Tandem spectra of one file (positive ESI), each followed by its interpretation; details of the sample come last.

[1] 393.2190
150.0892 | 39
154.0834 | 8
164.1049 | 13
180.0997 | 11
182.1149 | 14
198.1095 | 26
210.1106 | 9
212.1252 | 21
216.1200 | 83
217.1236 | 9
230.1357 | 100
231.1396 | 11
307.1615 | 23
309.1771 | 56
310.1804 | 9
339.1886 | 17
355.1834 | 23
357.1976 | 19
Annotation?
Losses from the precursor: 2 H2O to 357.1976, 3 H2O to 339.1886. Eluted at 1.3 min.

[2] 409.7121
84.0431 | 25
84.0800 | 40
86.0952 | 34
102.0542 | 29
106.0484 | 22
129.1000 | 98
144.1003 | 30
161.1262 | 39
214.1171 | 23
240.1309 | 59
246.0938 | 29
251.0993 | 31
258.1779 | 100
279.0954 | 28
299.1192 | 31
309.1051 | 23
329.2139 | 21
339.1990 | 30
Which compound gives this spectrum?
Low-mass fragments fit 102.0542 C4H8NO2+, 86.0952 C5H12N+, 84.0800 C5H10N+. Possible markers: 86.0952 (leucine or isoleucine immonium), 84.0800 (lysine or pipecolate immonium). Eluted at 1.3 min.

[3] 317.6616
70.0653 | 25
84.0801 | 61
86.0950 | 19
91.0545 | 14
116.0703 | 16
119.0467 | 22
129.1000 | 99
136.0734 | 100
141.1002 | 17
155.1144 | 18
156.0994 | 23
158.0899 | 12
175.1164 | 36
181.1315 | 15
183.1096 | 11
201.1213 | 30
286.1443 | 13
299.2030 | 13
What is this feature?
Low-mass fragments fit 86.0950 C5H12N+, 84.0801 C5H10N+, 70.0653 C4H8N+. Possible markers: 86.0950 (leucine or isoleucine immonium), 84.0801 (lysine or pipecolate immonium), 70.0653 (proline immonium). Eluted at 1.3 min.

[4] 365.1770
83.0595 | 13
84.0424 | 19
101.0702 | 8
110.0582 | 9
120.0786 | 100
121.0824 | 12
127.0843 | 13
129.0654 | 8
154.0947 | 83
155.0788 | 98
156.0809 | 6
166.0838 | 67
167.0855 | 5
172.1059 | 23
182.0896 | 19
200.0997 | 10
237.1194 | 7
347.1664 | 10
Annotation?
Ion formula probably C15H26N4NaO5+. Another ion of the same compound would help confirm this. Confidence 0.64. Eluted at 1.4 min.

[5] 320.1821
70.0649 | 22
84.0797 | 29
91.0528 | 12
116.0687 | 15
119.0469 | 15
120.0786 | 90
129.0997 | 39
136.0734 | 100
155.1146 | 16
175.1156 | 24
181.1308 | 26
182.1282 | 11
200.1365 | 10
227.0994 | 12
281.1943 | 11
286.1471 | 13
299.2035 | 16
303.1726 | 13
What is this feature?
Low-mass fragments fit 84.0797 C5H10N+, 70.0649 C4H8N+. Possible markers: 84.0797 (lysine or pipecolate immonium), 70.0649 (proline immonium). Eluted at 1.4 min.

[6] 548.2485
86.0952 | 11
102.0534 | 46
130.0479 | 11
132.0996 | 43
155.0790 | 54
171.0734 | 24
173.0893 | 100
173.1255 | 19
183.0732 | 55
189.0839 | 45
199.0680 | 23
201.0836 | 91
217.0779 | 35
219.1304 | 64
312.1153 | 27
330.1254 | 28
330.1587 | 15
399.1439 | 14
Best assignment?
Low-mass fragments fit 102.0534 C4H8NO2+, 86.0952 C5H12N+. Eluted at 1.5 min.

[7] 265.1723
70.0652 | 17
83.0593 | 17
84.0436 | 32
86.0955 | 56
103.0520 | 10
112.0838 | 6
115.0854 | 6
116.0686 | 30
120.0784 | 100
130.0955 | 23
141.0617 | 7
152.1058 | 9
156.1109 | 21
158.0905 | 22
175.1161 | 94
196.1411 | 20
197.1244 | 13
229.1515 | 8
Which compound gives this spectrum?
Low-mass fragments fit 115.0854 C5H11N2O+, 86.0955 C5H12N+, 70.0652 C4H8N+. Possible markers: 86.0955 (leucine or isoleucine immonium), 70.0652 (proline immonium). Eluted at 1.5 min.

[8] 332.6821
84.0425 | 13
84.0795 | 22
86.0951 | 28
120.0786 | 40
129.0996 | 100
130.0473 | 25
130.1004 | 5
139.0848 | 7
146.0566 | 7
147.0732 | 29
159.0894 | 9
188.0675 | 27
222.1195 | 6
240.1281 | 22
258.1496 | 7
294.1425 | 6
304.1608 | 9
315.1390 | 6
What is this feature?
Low-mass fragments fit 86.0951 C5H12N+, 84.0795 C5H10N+. Possible markers: 86.0951 (leucine or isoleucine immonium), 84.0795 (lysine or pipecolate immonium). Eluted at 1.6 min.

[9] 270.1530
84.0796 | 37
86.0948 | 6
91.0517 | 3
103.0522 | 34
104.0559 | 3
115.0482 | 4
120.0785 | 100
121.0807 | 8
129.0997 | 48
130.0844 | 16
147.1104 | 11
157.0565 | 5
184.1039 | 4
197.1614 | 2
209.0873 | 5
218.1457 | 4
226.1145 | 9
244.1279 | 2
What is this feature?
Low-mass fragments fit 86.0948 C5H12N+, 84.0796 C5H10N+. Possible markers: 84.0796 (lysine or pipecolate immonium). Eluted at 1.6 min.

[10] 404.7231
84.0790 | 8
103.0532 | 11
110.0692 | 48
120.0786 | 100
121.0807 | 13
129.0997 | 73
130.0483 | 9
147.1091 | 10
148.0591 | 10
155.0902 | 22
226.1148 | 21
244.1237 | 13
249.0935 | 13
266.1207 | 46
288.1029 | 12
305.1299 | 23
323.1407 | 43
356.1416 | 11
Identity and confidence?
Unassigned. Eluted at 1.6 min.

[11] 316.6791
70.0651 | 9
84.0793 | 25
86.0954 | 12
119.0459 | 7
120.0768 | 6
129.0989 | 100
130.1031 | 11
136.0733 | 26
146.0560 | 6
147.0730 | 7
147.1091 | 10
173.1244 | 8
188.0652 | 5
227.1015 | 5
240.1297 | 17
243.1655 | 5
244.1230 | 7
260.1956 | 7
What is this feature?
Low-mass fragments fit 86.0954 C5H12N+, 84.0793 C5H10N+, 70.0651 C4H8N+. Possible markers: 84.0793 (lysine or pipecolate immonium). Eluted at 1.8 min.

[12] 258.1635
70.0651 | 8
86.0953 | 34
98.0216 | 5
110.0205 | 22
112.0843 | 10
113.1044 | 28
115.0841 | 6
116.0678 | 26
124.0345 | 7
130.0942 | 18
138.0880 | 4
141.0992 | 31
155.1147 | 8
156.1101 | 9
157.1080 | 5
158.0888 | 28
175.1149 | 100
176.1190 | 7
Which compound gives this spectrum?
Low-mass fragments fit 86.0953 C5H12N+, 70.0651 C4H8N+. Possible markers: 86.0953 (leucine or isoleucine immonium). Eluted at 1.9 min.

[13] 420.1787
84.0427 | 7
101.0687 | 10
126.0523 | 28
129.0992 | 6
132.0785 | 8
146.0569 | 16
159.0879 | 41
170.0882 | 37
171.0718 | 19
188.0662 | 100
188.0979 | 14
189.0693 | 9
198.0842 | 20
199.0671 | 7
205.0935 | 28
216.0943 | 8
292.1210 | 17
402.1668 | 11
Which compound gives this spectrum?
Losses from the precursor: H2O to 402.1668. Ion formula probably C18H27N3NaO7+. Another ion of the same compound would help confirm this. Confidence 0.83. Eluted at 1.9 min.

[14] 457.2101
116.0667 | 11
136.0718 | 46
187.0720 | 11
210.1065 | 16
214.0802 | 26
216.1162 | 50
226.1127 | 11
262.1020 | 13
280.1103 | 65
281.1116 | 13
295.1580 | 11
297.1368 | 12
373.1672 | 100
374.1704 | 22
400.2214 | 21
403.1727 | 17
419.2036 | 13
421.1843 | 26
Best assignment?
Losses from the precursor: 2 H2O to 421.1843, C6H10O5 to 295.1580. Eluted at 2.2 min.

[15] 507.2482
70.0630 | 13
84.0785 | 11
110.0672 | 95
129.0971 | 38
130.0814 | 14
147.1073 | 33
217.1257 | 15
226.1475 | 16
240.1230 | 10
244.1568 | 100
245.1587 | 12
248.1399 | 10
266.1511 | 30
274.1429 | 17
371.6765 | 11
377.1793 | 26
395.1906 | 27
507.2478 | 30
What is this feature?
Ion formula probably C24H35N4O8+. The call may need more than this one scan. Eluted at 2.5 min.

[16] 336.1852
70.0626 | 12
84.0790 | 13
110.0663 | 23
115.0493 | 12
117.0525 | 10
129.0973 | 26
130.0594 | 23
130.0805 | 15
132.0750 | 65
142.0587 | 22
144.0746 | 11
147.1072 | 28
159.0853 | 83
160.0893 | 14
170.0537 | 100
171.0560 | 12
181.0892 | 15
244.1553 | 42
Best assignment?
Ion formula probably C18H26NO5+. This scan alone may not settle the call. Much of the strong signal is not assigned to this ion. Eluted at 2.6 min.

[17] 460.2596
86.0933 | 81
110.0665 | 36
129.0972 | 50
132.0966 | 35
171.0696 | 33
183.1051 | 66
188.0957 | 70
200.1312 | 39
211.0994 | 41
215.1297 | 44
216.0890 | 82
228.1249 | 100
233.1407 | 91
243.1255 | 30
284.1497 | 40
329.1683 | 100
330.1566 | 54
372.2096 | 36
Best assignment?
Unassigned. Eluted at 2.6 min.

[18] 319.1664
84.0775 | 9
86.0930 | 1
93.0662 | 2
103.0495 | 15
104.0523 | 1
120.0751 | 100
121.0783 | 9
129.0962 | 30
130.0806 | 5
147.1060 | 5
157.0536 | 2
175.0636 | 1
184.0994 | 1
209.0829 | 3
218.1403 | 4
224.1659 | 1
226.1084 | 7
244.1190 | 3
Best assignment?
Ion formula probably C17H23N2O4+. Another ion of the same compound would help confirm this. Much of the strong signal is not assigned to this ion. Eluted at 2.8 min.

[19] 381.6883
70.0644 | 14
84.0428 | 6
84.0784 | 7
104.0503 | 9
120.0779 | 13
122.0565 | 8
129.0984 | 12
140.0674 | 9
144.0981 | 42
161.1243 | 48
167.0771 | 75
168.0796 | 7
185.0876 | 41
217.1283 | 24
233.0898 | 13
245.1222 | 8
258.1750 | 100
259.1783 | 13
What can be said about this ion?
Low-mass fragments fit 104.0503 C7H6N+, 70.0644 C4H8N+. Eluted at 3.2 min.

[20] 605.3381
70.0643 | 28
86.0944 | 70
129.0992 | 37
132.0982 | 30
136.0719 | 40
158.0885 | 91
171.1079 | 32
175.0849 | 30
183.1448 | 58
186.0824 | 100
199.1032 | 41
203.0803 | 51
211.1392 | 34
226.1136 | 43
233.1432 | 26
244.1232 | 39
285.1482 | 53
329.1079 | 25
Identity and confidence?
Ion formula probably C27H49N4O11+. The call may need more than this one scan. Confidence 0.59. Eluted at 3.2 min.

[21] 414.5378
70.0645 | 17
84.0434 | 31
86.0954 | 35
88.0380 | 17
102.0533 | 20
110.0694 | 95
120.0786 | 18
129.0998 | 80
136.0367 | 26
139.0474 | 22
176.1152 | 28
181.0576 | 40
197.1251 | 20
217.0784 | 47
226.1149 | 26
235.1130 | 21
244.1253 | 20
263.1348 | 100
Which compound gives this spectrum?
Low-mass fragments fit 102.0533 C4H8NO2+, 86.0954 C5H12N+, 70.0645 C4H8N+. Possible markers: 86.0954 (leucine or isoleucine immonium), 70.0645 (proline immonium). Eluted at 3.3 min.

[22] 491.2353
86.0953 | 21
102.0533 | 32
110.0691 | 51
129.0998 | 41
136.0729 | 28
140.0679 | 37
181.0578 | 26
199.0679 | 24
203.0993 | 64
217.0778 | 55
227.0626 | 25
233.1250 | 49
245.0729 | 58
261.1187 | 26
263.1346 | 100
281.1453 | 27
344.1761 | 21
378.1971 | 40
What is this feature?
Low-mass fragments fit 102.0533 C4H8NO2+, 86.0953 C5H12N+. Possible markers: 86.0953 (leucine or isoleucine immonium). Eluted at 3.3 min.

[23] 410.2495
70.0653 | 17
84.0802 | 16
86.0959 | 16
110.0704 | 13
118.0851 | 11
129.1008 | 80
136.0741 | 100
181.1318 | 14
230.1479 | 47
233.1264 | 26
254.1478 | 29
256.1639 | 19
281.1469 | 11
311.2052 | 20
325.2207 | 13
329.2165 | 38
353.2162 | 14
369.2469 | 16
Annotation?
Low-mass fragments fit 86.0959 C5H12N+, 84.0802 C5H10N+, 70.0653 C4H8N+. Possible markers: 86.0959 (leucine or isoleucine immonium), 84.0802 (lysine or pipecolate immonium), 70.0653 (proline immonium). Eluted at 3.3 min.

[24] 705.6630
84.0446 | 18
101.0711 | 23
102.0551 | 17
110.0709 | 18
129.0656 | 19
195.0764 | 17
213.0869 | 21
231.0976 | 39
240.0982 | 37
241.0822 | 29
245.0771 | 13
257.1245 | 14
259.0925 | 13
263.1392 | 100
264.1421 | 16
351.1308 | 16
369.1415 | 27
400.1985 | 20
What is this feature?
Low-mass fragments fit 102.0551 C4H8NO2+, 101.0711 C4H9N2O+, 84.0446 C4H6NO+. Possible markers: 84.0446 (glutamate or glutamine fragment). Eluted at 3.3 min.

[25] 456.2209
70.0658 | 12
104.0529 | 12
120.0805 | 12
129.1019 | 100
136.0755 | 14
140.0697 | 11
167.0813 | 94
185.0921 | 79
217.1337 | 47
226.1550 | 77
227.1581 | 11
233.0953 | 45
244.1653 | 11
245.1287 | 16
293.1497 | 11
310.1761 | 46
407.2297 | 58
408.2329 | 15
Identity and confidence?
Low-mass fragments fit 70.0658 C4H8N+. Candidate ion formulas, none certain: C17H34N3O11+ (94% of fragment height). Eluted at 3.3 min.

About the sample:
Source: Mus musculus
Acquired on: impact
Study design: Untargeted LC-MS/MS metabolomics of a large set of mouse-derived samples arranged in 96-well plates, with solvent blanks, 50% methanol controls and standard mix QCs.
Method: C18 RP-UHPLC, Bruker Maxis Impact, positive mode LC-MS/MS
Keywords: GNPS, Metabolomics, mus musculus
